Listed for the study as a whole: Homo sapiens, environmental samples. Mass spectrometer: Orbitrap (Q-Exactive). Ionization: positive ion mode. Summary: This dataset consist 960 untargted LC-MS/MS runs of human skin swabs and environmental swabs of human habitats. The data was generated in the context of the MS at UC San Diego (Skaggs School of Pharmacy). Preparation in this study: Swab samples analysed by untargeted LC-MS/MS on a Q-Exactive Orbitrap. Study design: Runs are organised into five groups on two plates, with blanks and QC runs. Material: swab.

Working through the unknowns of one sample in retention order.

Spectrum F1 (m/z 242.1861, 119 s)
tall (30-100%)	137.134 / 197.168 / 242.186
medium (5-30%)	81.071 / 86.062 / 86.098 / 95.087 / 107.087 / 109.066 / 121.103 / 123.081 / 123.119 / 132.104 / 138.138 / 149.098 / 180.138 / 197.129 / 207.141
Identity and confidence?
Mass differences fit C2H7N to 197.129. Best ion formula, uncertain: C12H24N3O2+. Another ion of the same compound would help confirm this.

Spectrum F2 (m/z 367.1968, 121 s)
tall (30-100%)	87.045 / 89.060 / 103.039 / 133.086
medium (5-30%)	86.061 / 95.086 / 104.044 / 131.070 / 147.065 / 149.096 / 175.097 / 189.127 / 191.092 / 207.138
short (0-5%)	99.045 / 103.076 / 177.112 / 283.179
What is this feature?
Ion C16H31O9+, likely [M+H]+ of C16H30O9; structure open. Estimated probability 0.89.
Possible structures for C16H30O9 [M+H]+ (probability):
  0.17 O=C1COCCOCCOCCOCCOCCOCCOCCO1 (in silico)
  0.83 something else

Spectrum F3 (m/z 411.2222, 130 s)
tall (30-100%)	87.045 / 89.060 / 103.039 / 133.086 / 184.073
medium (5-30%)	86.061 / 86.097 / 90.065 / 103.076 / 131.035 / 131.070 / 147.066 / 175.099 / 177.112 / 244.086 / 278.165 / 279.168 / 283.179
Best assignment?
By mass alone: 147.066 C6H11O4+, 131.070 C6H11O3+, 103.076 C5H11O2+, 103.039 C4H7O3+, 89.060 C4H9O2+, 87.045 C4H7O2+, 86.097 C5H12N+, 86.061 C4H8NO+. Possible markers: 89.060 (polyethylene glycol unit).

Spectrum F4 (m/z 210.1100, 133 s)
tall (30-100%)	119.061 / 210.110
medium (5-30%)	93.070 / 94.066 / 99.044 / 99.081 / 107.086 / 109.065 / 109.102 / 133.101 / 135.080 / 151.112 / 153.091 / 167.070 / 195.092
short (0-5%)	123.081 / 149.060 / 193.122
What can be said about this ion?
Ion C9H17NNaO3+, likely [M+Na]+ of C9H17NO3; structure open. Another ion of the same compound would help confirm this. Estimated probability 0.91.

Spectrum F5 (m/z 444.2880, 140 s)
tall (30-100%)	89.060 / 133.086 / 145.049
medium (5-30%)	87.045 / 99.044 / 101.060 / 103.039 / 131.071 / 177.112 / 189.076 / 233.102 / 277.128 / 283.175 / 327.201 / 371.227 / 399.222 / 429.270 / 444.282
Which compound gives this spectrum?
By mass alone: 131.071 C6H11O3+, 103.039 C4H7O3+, 101.060 C5H9O2+, 99.044 C5H7O2+, 89.060 C4H9O2+, 87.045 C4H7O2+. Possible markers: 89.060 (polyethylene glycol unit).

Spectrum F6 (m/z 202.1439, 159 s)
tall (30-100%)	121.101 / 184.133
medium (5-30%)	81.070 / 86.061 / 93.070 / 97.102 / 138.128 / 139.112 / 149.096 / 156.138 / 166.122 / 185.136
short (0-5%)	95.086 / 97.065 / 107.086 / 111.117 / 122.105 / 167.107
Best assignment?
Mass differences fit H2O to 184.133, CH2O2 to 156.138, CH2O2 + H2O to 138.128. Tentatively 10-amino-10-oxodecanoic acid, NC(=O)CCCCCCCCC(=O)O (C10H19NO3, [M+H]+). Estimated probability 0.62.
Possible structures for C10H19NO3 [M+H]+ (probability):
  0.62 10-amino-10-oxodecanoic acid, NC(=O)CCCCCCCCC(=O)O
  0.08 8-amino-3,6-dimethyl-8-oxooctanoic acid, CC(CCC(C)CC(=O)O)CC(N)=O
  0.30 something else

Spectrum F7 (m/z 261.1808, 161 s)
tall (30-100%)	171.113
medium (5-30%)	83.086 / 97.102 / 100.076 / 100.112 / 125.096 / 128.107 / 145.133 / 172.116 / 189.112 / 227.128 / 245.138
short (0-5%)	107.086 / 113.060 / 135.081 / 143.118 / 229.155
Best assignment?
Ion C12H25N2O4+, likely [M+H]+ of C12H24N2O4; structure open. Estimated probability 0.70.

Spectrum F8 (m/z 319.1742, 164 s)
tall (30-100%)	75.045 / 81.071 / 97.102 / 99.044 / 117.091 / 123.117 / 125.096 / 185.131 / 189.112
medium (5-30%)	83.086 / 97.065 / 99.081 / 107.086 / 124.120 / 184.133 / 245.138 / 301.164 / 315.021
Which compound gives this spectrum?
Mass differences fit H2O to 301.164. By mass alone: 125.096 C8H13O+, 123.117 C9H15+, 117.091 C6H13O2+, 99.081 C6H11O+, 99.044 C5H7O2+, 97.102 C7H13+, 81.071 C6H9+, 75.045 C3H7O2+.

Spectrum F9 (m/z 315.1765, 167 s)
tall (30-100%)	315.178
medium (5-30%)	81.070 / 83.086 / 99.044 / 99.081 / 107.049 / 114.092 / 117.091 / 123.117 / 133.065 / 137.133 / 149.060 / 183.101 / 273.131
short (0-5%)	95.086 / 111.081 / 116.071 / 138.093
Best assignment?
Mass differences fit C3H6 to 273.131. By mass alone: 137.133 C10H17+, 117.091 C6H13O2+, 114.092 C6H12NO+, 107.049 C7H7O+, 99.081 C6H11O+, 99.044 C5H7O2+, 83.086 C6H11+, 81.070 C6H9+.

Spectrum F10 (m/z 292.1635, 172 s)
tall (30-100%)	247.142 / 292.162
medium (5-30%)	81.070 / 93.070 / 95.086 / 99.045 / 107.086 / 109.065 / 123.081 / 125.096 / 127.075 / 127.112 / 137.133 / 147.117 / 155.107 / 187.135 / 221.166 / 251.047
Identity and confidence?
Mass differences fit CH3NO to 247.142. By mass alone: 127.112 C8H15O+, 125.096 C8H13O+, 123.081 C8H11O+, 109.065 C7H9O+, 107.086 C8H11+, 99.045 C5H7O2+, 95.086 C7H11+, 81.070 C6H9+.

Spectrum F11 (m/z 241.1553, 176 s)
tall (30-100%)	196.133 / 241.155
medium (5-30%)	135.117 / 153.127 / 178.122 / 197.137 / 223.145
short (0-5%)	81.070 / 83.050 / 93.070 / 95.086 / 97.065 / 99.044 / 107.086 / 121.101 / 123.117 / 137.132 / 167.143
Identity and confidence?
Mass differences fit H2O to 223.145, CH3NO to 196.133. Best ion formula, uncertain: C12H21N2O3+. Class: Carboxylic acids and derivatives. Estimated probability 0.63.

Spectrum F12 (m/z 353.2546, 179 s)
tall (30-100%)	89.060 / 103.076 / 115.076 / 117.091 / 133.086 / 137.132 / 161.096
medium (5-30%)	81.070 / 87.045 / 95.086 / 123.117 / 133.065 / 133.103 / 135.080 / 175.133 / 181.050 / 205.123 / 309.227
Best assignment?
Ion C17H37O7+, likely [M+H]+ of C17H36O7; structure open. A better scan would help confirm this. Estimated probability 0.74.

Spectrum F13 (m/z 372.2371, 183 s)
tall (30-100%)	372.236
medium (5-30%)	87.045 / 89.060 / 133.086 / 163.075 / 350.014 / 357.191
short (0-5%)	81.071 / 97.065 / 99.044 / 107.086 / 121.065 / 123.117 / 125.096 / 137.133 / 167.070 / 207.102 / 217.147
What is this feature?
By mass alone: 137.133 C10H17+, 121.065 C8H9O+, 107.086 C8H11+, 99.044 C5H7O2+, 97.065 C6H9O+, 89.060 C4H9O2+, 87.045 C4H7O2+, 81.071 C6H9+. Possible markers: 89.060 (polyethylene glycol unit). Tentative formulas, best first: C19H34NO6+ (score 0.20, explains 72%).

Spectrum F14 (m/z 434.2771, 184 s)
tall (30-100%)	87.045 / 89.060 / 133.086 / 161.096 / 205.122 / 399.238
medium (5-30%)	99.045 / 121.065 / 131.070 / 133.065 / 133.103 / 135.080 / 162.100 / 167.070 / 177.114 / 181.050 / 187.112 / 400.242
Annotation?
By mass alone: 135.080 C9H11O+, 131.070 C6H11O3+, 121.065 C8H9O+, 99.045 C5H7O2+, 89.060 C4H9O2+, 87.045 C4H7O2+. Possible markers: 89.060 (polyethylene glycol unit).

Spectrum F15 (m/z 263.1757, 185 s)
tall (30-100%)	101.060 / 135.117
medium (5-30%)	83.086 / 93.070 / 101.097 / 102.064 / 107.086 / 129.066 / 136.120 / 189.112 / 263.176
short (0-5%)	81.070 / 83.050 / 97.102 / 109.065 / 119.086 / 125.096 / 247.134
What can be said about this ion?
By mass alone: 135.117 C10H15+, 129.066 C5H9N2O2+, 107.086 C8H11+, 101.097 C6H13O+, 101.060 C5H9O2+, 93.070 C7H9+, 83.086 C6H11+. Tentative formulas, best first: C15H23N2O2+ (score 0.43, explains 84%).

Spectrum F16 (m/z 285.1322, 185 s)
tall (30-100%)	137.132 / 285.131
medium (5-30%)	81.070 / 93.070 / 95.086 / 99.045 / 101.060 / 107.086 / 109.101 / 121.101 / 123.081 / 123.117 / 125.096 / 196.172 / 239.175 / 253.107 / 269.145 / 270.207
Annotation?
Mass differences fit CH4O to 253.107, C6H10O5 to 123.081, C6H8O6 to 109.101. Best ion formula, uncertain: C12H22NaO6+. Another ion of the same compound would help confirm this. Estimated probability 0.64.

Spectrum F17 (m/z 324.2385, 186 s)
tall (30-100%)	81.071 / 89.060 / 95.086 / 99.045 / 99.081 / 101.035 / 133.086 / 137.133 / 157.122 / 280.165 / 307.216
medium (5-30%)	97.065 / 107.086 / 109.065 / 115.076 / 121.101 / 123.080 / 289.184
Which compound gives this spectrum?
By mass alone: 121.101 C9H13+, 115.076 C6H11O2+, 101.035 C3H5N2O2+, 99.081 C6H11O+, 99.045 C5H7O2+, 95.086 C7H11+, 89.060 C4H9O2+, 81.071 C6H9+. Possible markers: 89.060 (polyethylene glycol unit).

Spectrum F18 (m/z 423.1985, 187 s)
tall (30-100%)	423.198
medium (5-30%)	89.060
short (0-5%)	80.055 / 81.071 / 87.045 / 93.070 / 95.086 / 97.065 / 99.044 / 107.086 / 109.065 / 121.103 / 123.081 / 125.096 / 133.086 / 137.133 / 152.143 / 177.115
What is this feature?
Best ion formula, uncertain: C20H32NaO8+. Estimated probability 0.82.

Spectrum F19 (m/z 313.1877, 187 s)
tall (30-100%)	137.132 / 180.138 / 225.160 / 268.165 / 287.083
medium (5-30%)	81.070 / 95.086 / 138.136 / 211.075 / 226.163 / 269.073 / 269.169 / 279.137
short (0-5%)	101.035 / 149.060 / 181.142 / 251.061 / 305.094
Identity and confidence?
By mass alone: 137.132 C10H17+, 95.086 C7H11+, 81.070 C6H9+.

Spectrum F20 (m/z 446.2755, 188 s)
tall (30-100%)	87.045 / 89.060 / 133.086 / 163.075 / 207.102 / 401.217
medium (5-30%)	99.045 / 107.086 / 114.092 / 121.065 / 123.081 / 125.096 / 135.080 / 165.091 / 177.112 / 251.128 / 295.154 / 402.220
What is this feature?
Best ion formula, uncertain: C22H40NO8+. Estimated probability 0.65.

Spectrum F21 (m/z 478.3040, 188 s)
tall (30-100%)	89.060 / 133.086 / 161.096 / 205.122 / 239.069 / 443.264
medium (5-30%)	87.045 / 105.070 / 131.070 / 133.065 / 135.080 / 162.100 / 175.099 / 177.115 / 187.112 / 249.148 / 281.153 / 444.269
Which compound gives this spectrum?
By mass alone: 131.070 C6H11O3+, 105.070 C8H9+, 89.060 C4H9O2+, 87.045 C4H7O2+. Possible markers: 89.060 (polyethylene glycol unit).

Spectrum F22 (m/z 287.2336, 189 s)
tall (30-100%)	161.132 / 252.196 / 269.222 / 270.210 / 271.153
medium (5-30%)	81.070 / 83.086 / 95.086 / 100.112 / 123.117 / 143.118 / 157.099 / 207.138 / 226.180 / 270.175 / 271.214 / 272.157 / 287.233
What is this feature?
Best ion formula, uncertain: C15H31N2O3+. A better scan would help confirm this. Estimated probability 0.65.
Possible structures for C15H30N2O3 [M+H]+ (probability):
  0.39 carboxymethyl-dimethyl-[3-(octanoylamino)propyl]azanium, CCCCCCCC(=O)NCCC[N+](C)(C)CC(=O)[O-]
  0.61 something else

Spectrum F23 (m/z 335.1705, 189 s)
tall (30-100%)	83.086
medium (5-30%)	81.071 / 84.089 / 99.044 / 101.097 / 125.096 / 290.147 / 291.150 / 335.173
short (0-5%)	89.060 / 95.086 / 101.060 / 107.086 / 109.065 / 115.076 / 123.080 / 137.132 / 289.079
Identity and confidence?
Best ion formula, uncertain: C15H27O8+. Another ion of the same compound would help confirm this. Estimated probability 0.50.

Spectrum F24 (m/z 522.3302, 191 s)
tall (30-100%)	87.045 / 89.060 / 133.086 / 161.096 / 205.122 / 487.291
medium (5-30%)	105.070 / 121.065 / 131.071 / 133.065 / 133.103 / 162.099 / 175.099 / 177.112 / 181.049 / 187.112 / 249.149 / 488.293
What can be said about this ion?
By mass alone: 131.071 C6H11O3+, 121.065 C8H9O+, 105.070 C8H9+, 89.060 C4H9O2+, 87.045 C4H7O2+. Possible markers: 89.060 (polyethylene glycol unit).

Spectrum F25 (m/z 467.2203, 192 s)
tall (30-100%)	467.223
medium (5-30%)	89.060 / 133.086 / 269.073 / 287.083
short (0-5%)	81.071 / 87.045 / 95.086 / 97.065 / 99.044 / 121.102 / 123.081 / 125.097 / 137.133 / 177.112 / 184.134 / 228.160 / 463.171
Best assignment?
By mass alone: 137.133 C10H17+, 123.081 C8H11O+, 121.102 C9H13+, 99.044 C5H7O2+, 97.065 C6H9O+, 95.086 C7H11+, 89.060 C4H9O2+, 87.045 C4H7O2+. Possible markers: 89.060 (polyethylene glycol unit). Tentative formulas, best first: C23H35N2O6S+ (score 0.40, explains 92%).
